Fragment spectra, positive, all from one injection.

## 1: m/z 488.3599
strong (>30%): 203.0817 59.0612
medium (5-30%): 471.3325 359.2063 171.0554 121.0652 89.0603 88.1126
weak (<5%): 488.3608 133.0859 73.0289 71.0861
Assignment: The ion is C26H50NO7+. Some main peaks are unassigned, so the spectrum may be mixed. RT = 191 s

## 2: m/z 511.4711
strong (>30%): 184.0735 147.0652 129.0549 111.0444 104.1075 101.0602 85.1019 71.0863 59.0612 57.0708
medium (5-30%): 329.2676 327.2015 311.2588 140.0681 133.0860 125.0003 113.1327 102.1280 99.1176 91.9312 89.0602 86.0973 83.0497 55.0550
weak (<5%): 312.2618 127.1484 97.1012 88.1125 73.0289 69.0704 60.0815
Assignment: Fragments with one fitting formula: 113.1327 C8H17+, 104.1075 C5H14NO+, 102.1280 C6H16N+, 99.1176 C7H15+, 89.0602 C4H9O2+, 86.0973 C5H12N+, 85.1019 C6H13+, 71.0863 C5H11+, 59.0612 C2H7N2+, 57.0708 C4H9+, 55.0550 C4H7+. Often a marker: 104.1075 (choline); isomers are possible. RT = 192 s

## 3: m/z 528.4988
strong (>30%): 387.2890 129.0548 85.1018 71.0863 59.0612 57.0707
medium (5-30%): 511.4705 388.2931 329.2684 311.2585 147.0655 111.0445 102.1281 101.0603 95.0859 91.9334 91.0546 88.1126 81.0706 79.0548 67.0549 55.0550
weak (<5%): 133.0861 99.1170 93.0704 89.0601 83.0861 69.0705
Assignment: C32H66NO4+; most likely C32H62O4 as [M+NH4]+. No structure assigned. Likely class: Fatty Acyls. RT = 190 s.
Peaks: 511.4705 C32H63O4+ (loss of NH3) | 329.2684 C19H37O4+ | 147.0655 C6H11O4+ | 129.0548 C6H9O3+ | 111.0445 C6H7O2+ | 101.0603 C5H9O2+ | 99.1170 C7H15+ | 95.0859 C7H11+ | 93.0704 C7H9+ | 91.0546 C7H7+ | 85.1018 C6H13+ | 81.0706 C6H9+ | 79.0548 C6H7+ | 71.0863 C5H11+ | 67.0549 C5H7+ | 57.0707 C4H9+ | 55.0550 C4H7+
Structure candidates for C32H62O4 [M+NH4]+, most likely first: bis(11-methyldodecyl) hexanedioate, CC(C)CCCCCCCCCCOC(=O)CCCCC(=O)OCCCCCCCCCCC(C)C: 0.08 | ditridecyl hexanedioate, CCCCCCCCCCCCCOC(=O)CCCCC(=O)OCCCCCCCCCCCCC: 0.05 | something else: 0.87

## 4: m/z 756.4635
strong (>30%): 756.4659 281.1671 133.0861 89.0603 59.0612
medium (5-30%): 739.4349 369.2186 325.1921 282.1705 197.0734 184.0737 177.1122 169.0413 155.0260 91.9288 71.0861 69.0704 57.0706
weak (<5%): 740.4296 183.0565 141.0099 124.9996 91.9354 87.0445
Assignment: Fragments with one fitting formula: 89.0603 C4H9O2+, 71.0861 C5H11+, 69.0704 C5H9+, 59.0612 C2H7N2+, 57.0706 C4H9+. Often a marker: 89.0603 (polyethylene glycol unit); isomers are possible. RT = 191 s

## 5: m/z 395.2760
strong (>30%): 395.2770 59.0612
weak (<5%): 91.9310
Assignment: Tentative composition C21H40NaO5+. This ion alone may not settle the call. RT = 193 s

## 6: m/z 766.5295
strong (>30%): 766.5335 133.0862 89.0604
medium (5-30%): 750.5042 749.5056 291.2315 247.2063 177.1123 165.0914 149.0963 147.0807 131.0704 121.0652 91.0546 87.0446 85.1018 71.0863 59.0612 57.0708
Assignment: [M+NH4]+ of C39H72O13; a weak lead is CCCCCCCCCc1ccc(OCCOCCOCCOCCOCCOCCOCCOCCOCCOCCOCCOCCO)cc1 or something close to it. Likely class: Phenol ethers. RT = 193 s.
Peaks: 766.5335 C39H76NO13+ precursor | 750.5042 C38H72NO13+ (loss of CH4) | 749.5056 C39H73O13+ (loss of NH3) | 291.2315 C19H31O2+ | 247.2063 C17H27O+ | 177.1123 C8H17O4+ | 165.0914 C10H13O2+ | 149.0963 C10H13O+ | 147.0807 C10H11O+ | 133.0862 C6H13O3+ | 131.0704 C6H11O3+ | 121.0652 C8H9O+ | 91.0546 C7H7+ | 89.0604 C4H9O2+ | 87.0446 C4H7O2+ | 85.1018 C6H13+ | 71.0863 C5H11+ | 57.0708 C4H9+
Structure candidates for C39H72O13 [M+NH4]+, most likely first: CCCCCCCCCc1ccc(OCCOCCOCCOCCOCCOCCOCCOCCOCCOCCOCCOCCO)cc1: 0.34 | CCCCCCC(C)(C)c1ccc(OCCOCCOCCOCCOCCOCCOCCOCCOCCOCCOCCOCCO)cc1: 0.10 | CCC(C)CCC(CC)c1ccc(OCCOCCOCCOCCOCCOCCOCCOCCOCCOCCOCCOCCO)cc1: 0.06 | CCCCC(CCCC)c1ccc(OCCOCCOCCOCCOCCOCCOCCOCCOCCOCCOCCOCCO)cc1: 0.03 | something else: 0.47

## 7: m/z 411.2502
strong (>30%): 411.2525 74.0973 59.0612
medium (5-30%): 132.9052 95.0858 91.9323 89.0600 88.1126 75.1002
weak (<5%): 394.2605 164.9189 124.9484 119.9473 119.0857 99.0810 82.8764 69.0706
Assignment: Tentative composition C21H40KO5+. This ion alone may not settle the call. Some main peaks are unassigned, so the spectrum may be mixed. RT = 193 s

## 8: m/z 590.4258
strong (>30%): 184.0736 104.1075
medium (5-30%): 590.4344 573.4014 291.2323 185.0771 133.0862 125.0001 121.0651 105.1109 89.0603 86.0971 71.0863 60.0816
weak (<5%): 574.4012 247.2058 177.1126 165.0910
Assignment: Precursor loses NH3 to 573.4014. Fragments with one fitting formula: 104.1075 C5H14NO+, 89.0603 C4H9O2+, 86.0971 C5H12N+, 71.0863 C5H11+, 60.0816 C3H10N+. Often a marker: 104.1075 (choline), 89.0603 (polyethylene glycol unit); isomers are possible. RT = 190 s

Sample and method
Species: Homo sapiens
MS platform: Q-Exactive
Preparation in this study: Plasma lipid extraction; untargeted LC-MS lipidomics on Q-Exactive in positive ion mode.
Material: plasma
Clinical group: normal control
Method: positive mode LC-MS, Q-Exactive
Title: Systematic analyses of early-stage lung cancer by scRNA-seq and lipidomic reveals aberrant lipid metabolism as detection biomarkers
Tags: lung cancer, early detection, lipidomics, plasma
